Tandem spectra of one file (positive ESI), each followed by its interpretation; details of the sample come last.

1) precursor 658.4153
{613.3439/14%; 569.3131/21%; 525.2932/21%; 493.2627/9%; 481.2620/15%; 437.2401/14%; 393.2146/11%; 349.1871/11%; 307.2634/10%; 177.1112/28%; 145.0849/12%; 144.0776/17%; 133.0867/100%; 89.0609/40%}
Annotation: Low-mass fragments fit 89.0609 C4H9O2+. Often a marker: 89.0609 (polyethylene glycol unit); isomers are possible. RT 273 s.

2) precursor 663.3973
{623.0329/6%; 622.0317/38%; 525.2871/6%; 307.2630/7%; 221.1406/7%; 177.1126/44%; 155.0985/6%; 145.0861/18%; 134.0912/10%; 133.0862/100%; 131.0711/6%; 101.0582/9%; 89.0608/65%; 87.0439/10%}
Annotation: Low-mass fragments fit 131.0711 C6H11O3+, 89.0608 C4H9O2+, 87.0439 C4H7O2+. Often a marker: 89.0608 (polyethylene glycol unit); isomers are possible. RT 274 s.

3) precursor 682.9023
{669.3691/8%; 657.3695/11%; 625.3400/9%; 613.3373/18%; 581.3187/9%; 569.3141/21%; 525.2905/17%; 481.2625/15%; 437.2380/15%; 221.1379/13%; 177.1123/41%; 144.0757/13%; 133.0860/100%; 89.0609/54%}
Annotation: Low-mass fragments fit 89.0609 C4H9O2+. Often a marker: 89.0609 (polyethylene glycol unit); isomers are possible. RT 274 s.

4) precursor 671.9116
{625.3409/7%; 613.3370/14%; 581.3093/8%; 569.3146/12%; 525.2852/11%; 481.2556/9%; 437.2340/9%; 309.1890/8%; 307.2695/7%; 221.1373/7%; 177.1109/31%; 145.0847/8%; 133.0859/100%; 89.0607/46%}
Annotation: Low-mass fragments fit 89.0607 C4H9O2+. Often a marker: 89.0607 (polyethylene glycol unit); isomers are possible. RT 275 s.

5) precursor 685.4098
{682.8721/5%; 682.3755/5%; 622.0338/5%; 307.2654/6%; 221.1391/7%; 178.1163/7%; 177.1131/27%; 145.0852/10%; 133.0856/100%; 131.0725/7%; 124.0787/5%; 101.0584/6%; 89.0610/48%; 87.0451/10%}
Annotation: Low-mass fragments fit 89.0610 C4H9O2+, 87.0451 C4H7O2+. Often a marker: 89.0610 (polyethylene glycol unit); isomers are possible. RT 276 s.

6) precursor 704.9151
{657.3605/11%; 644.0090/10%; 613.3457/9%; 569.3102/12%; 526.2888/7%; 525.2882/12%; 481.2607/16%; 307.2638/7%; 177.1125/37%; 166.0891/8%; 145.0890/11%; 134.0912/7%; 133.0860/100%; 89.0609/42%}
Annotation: Low-mass fragments fit 89.0609 C4H9O2+. Often a marker: 89.0609 (polyethylene glycol unit); isomers are possible. RT 276 s.

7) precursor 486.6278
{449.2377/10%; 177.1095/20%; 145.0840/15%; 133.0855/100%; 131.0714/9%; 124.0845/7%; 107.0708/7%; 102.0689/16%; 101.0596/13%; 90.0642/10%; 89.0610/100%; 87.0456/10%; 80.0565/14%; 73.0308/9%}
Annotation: Low-mass fragments fit 131.0714 C6H11O3+, 107.0708 C4H11O3+, 89.0610 C4H9O2+. Often a marker: 89.0610 (polyethylene glycol unit); isomers are possible. RT 278 s.

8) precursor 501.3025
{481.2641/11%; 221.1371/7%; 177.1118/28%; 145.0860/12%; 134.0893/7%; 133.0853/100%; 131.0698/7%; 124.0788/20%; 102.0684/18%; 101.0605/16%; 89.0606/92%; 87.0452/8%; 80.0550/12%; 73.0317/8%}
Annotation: Low-mass fragments fit 101.0605 C5H9O2+, 89.0606 C4H9O2+, 87.0452 C4H7O2+. Often a marker: 89.0606 (polyethylene glycol unit); isomers are possible. RT 280 s.

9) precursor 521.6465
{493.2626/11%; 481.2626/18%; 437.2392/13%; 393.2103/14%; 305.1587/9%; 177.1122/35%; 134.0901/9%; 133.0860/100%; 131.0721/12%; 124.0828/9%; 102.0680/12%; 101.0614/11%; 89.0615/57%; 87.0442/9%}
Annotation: Low-mass fragments fit 87.0442 C4H7O2+. RT 282 s.

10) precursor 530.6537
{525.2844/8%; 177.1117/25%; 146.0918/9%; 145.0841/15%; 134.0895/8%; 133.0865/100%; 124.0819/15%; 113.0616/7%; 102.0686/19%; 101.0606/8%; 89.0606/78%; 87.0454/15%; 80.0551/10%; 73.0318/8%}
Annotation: Low-mass fragments fit 101.0606 C5H9O2+, 89.0606 C4H9O2+. Often a marker: 89.0606 (polyethylene glycol unit); isomers are possible. RT 284 s.

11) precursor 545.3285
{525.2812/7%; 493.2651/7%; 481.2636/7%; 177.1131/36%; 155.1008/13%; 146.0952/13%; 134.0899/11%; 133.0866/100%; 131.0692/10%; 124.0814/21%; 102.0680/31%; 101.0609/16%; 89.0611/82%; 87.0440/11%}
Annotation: Low-mass fragments fit 101.0609 C5H9O2+, 87.0440 C4H7O2+. RT 285 s.

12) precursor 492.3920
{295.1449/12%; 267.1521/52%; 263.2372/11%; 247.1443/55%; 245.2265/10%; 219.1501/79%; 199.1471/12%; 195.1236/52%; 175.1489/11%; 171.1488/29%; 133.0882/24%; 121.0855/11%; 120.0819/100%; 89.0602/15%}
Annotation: Low-mass fragments fit 120.0819 C8H10N+, 89.0602 C4H9O2+. Often a marker: 120.0819 (phenylalanine immonium), 89.0602 (polyethylene glycol unit); isomers are possible. RT 392 s.

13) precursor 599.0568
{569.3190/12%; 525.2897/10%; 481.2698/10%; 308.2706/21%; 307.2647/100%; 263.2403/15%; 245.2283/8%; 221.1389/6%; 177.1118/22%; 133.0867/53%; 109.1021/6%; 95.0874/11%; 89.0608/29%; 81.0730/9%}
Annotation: Low-mass fragments fit 109.1021 C8H13+, 89.0608 C4H9O2+. Often a marker: 89.0608 (polyethylene glycol unit); isomers are possible. RT 419 s.

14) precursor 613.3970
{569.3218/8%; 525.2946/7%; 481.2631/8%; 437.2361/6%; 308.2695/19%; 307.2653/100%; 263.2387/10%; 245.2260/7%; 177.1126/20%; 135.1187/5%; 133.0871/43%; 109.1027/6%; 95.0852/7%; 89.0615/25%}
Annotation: Low-mass fragments fit 95.0852 C7H11+. RT 420 s.

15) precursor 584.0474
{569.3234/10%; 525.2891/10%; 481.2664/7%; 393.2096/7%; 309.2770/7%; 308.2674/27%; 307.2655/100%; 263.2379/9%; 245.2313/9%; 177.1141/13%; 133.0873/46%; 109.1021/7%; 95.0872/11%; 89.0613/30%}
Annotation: Low-mass fragments fit 109.1021 C8H13+. RT 422 s.

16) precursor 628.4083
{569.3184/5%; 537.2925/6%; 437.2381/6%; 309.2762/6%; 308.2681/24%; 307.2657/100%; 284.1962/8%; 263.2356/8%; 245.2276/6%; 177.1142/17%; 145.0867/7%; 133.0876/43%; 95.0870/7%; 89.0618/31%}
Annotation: Best ion formula, uncertain: C30H62NO10S+. RT 423 s.

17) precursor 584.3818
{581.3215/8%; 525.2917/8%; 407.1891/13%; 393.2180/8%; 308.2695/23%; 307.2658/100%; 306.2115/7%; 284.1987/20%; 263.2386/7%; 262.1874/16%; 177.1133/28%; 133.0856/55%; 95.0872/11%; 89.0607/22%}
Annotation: Low-mass fragments fit 89.0607 C4H9O2+. Often a marker: 89.0607 (polyethylene glycol unit); isomers are possible. RT 424 s.

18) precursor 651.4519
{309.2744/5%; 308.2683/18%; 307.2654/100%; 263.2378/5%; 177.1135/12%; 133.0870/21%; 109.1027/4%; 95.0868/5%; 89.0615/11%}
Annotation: Low-mass fragments fit 95.0868 C7H11+. RT 432 s.

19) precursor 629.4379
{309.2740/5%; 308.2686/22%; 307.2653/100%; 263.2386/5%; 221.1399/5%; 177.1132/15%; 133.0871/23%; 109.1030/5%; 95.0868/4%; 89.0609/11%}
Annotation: Low-mass fragments fit 89.0609 C4H9O2+. RT 433 s.

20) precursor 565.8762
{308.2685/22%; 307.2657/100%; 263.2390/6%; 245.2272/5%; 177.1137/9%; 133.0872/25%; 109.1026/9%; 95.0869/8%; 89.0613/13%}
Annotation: Low-mass fragments fit 109.1026 C8H13+, 95.0869 C7H11+. RT 434 s.

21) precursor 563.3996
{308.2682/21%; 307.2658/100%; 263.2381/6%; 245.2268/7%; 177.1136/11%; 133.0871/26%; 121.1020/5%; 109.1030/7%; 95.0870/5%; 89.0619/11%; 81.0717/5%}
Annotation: Low-mass fragments fit 121.1020 C9H13+. RT 434 s.

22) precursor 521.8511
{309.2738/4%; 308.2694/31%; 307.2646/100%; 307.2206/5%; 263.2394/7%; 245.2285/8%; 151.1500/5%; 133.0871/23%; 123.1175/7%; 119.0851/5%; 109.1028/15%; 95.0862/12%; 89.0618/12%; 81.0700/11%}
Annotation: Low-mass fragments fit 123.1175 C9H15+, 95.0862 C7H11+, 81.0700 C6H9+. RT 436 s.

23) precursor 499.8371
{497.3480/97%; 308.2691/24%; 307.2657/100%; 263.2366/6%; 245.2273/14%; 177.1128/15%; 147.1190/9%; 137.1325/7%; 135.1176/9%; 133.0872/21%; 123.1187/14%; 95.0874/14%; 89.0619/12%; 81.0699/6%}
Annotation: Low-mass fragments fit 137.1325 C10H17+, 135.1176 C10H15+, 81.0699 C6H9+. RT 436 s.

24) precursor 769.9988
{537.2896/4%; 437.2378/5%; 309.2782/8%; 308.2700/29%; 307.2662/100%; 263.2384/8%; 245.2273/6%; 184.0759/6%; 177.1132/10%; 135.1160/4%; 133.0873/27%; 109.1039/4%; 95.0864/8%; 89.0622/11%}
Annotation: Low-mass fragments fit 95.0864 C7H11+. RT 484 s.

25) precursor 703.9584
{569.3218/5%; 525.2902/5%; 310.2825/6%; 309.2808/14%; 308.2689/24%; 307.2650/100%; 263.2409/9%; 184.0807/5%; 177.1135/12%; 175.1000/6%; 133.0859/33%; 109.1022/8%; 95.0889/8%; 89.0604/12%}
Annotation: Low-mass fragments fit 109.1022 C8H13+, 89.0604 C4H9O2+. RT 486 s.

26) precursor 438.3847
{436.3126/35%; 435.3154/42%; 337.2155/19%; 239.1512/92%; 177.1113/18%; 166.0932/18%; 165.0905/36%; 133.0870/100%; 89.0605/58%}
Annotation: Low-mass fragments fit 89.0605 C4H9O2+. Often a marker: 89.0605 (polyethylene glycol unit); isomers are possible. RT 489 s.

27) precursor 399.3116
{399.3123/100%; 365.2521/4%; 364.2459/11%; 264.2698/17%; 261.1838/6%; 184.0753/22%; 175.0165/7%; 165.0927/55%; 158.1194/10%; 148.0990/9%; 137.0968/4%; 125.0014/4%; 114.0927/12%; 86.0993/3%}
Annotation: Low-mass fragments fit 137.0968 C9H13O+, 114.0927 C6H12NO+. RT 490 s.

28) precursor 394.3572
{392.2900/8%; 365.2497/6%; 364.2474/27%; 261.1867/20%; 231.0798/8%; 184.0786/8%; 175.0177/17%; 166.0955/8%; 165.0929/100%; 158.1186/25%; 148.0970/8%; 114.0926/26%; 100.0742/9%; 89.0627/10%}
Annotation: Low-mass fragments fit 158.1186 C8H16NO2+, 148.0970 C6H14NO3+, 114.0926 C6H12NO+. RT 491 s.

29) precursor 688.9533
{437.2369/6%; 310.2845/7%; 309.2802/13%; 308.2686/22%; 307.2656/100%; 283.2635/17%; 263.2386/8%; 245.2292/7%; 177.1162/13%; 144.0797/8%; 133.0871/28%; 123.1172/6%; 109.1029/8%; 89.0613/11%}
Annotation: Low-mass fragments fit 123.1172 C9H15+. RT 498 s.

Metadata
Source given for the study: food metagenome
Mass spectrometer: maXis
Preparation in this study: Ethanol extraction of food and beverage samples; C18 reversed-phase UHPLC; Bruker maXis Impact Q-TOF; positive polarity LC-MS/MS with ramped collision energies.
Extract: ethanol
Method: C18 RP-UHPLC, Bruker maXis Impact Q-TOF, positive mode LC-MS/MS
Material: food and beverage
Data set: Global Foodomics dataset 3500
